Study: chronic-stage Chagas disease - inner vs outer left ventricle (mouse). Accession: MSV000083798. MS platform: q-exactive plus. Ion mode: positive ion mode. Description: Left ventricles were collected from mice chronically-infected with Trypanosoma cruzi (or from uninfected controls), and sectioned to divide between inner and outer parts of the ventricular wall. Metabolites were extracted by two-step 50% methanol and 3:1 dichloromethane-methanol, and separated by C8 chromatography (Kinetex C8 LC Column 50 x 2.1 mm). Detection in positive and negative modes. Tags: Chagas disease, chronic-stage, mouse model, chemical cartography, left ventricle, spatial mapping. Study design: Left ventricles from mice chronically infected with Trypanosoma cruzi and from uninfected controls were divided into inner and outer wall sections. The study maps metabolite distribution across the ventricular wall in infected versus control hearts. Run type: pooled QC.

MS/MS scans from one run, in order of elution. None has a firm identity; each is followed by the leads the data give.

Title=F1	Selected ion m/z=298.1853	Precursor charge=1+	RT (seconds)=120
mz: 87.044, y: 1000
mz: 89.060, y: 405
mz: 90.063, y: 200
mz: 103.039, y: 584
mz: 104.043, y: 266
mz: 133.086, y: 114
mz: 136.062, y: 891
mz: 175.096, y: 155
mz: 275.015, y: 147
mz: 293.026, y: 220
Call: Tentative composition C12H28NO7+. This spectrum alone may not be enough to confirm it. Estimated probability 0.56.
Structure candidates for C12H24O7 [M+NH4]+, most likely first: 7% O=CCOCCOCCOCCOCCOCCO | 4% 1,4,7,10,13,16-hexaoxacyclooctadecan-2-ol, OC1COCCOCCOCCOCCOCCO1 | 89% not listed
Assigned peaks: 87.044 = C4H7O2+ | 89.060 = C4H9O2+ | 103.039 = C4H7O3+

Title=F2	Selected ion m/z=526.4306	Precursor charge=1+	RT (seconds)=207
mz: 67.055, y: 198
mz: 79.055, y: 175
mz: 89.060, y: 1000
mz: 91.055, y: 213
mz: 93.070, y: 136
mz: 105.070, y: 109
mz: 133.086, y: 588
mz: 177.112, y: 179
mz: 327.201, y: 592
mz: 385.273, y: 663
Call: Ion C27H60NO8+, likely [M+NH4]+ of C27H56O8; structure open. Class: Organooxygen compounds. Estimated probability 0.90.
Structure candidates for C27H56O8 [M+NH4]+, most likely first: 19% CCCCCCCCCCCCCOCCOCCOCCOCCOCCOCCOCCO | 10% CCCCCCCCCCCC(C)OCCOCCOCCOCCOCCOCCOCCO (in silico) | 71% not listed
Assigned peaks: 67.055 = C5H7+ | 79.055 = C6H7+ | 91.055 = C7H7+ | 93.070 = C7H9+ | 105.070 = C8H9+ | 327.201 = C14H31O8+

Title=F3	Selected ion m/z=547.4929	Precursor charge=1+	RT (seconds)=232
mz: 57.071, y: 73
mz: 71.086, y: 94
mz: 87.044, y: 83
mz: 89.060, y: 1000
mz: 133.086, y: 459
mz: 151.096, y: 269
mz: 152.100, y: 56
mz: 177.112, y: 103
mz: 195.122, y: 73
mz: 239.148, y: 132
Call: Tentative composition C32H67O6+. Estimated probability 0.71.
Assigned peaks: 57.071 = C4H9+ | 71.086 = C5H11+ | 87.044 = C4H7O2+ | 151.096 = C6H15O4+ | 195.122 = C8H19O5+ | 239.148 = C10H23O6+

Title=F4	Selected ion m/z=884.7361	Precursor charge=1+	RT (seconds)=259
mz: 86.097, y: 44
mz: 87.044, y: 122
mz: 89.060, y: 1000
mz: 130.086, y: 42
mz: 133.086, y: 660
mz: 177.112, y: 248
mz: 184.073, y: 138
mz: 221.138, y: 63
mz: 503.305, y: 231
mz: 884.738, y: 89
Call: Low-mass fragments fit 89.060 C4H9O2+, 87.044 C4H7O2+. Possible markers: 89.060 (polyethylene glycol unit).

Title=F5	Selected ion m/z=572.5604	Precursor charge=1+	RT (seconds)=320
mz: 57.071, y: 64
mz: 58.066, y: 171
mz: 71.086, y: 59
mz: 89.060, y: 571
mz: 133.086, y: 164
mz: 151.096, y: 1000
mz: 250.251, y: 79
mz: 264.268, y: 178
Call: Low-mass fragments fit 89.060 C4H9O2+, 71.086 C5H11+, 58.066 C3H8N+, 57.071 C4H9+. Possible markers: 89.060 (polyethylene glycol unit).

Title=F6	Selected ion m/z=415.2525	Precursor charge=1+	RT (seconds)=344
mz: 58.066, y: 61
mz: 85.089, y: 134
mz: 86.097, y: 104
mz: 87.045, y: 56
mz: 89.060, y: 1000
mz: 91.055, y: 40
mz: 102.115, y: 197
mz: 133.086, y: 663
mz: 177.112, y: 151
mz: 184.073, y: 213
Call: Low-mass fragments fit 89.060 C4H9O2+, 87.045 C4H7O2+, 86.097 C5H12N+, 58.066 C3H8N+. Possible markers: 89.060 (polyethylene glycol unit).

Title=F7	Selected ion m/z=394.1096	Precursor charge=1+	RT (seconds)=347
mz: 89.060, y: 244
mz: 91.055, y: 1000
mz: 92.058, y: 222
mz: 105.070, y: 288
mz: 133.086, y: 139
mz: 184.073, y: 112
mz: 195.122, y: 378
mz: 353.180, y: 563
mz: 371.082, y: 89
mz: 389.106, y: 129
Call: Low-mass fragments fit 105.070 C8H9+, 91.055 C7H7+, 89.060 C4H9O2+. Possible markers: 91.055 (benzyl or tropylium), 89.060 (polyethylene glycol unit).

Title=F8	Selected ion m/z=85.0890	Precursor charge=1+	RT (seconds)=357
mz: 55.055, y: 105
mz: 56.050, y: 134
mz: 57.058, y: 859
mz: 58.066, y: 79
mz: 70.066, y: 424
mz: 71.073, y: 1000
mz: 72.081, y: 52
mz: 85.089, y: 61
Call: Losses from the precursor: C2H4 to 57.058. Low-mass fragments fit 72.081 C4H10N+, 70.066 C4H8N+, 58.066 C3H8N+, 56.050 C3H6N+, 55.055 C4H7+. Possible markers: 70.066 (proline immonium).

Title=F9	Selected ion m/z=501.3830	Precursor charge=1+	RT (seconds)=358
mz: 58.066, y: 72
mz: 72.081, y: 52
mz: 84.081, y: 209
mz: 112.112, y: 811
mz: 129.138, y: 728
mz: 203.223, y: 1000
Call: Low-mass fragments fit 129.138 C7H17N2+, 112.112 C7H14N+, 84.081 C5H10N+, 72.081 C4H10N+, 58.066 C3H8N+. Possible markers: 84.081 (lysine or pipecolate immonium).

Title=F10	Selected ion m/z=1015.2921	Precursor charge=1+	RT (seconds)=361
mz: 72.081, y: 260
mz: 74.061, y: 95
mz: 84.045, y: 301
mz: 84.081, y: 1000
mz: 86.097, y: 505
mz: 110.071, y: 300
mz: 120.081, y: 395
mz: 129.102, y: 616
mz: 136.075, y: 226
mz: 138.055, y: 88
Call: Low-mass fragments fit 138.055 C7H8NO2+, 120.081 C8H10N+, 110.071 C5H8N3+, 86.097 C5H12N+, 84.081 C5H10N+, 84.045 C4H6NO+, 74.061 C3H8NO+, 72.081 C4H10N+. Possible markers: 120.081 (phenylalanine immonium), 110.071 (histidine immonium), 86.097 (leucine or isoleucine immonium).

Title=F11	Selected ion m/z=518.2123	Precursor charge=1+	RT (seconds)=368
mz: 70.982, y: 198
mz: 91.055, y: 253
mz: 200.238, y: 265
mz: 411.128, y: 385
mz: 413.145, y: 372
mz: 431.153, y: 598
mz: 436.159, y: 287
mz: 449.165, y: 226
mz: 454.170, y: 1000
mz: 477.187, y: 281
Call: Low-mass fragments fit 91.055 C7H7+. Possible markers: 91.055 (benzyl or tropylium).

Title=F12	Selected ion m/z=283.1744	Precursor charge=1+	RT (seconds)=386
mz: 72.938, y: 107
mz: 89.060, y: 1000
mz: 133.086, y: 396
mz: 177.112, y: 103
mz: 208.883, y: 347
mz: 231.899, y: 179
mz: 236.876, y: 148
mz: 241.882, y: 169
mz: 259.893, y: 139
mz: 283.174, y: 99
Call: [M+H]+ of C12H26O7; best candidate, uncertain: Hexaethylene glycol, OCCOCCOCCOCCOCCOCCO. This scan alone may not settle the call. Estimated probability 0.52.
Structure candidates for C12H26O7 [M+H]+, most likely first: 52% Hexaethylene glycol, OCCOCCOCCOCCOCCOCCO | 48% not listed
Assigned peaks: 89.060 = C4H9O2+ | 283.174 = C12H27O7+ (precursor)

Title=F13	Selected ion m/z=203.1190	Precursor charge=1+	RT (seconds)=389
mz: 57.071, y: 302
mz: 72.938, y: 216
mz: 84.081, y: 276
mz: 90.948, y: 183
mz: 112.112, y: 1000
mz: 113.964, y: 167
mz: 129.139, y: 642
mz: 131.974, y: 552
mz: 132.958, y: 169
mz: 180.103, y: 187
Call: Low-mass fragments fit 129.139 C7H17N2+, 84.081 C5H10N+, 57.071 C4H9+. Possible markers: 84.081 (lysine or pipecolate immonium).

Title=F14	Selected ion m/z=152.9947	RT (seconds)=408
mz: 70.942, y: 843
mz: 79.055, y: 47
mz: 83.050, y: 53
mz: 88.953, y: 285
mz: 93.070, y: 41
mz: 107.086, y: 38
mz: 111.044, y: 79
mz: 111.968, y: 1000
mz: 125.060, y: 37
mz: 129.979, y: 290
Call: Unknown.

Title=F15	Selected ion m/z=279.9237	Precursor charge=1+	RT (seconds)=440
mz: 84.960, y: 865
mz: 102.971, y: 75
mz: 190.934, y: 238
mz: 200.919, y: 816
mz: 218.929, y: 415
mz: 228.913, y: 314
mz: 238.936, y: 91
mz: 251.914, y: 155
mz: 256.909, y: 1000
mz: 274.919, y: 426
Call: Reads as inorganic or metal-containing ion. Estimated probability 0.80.
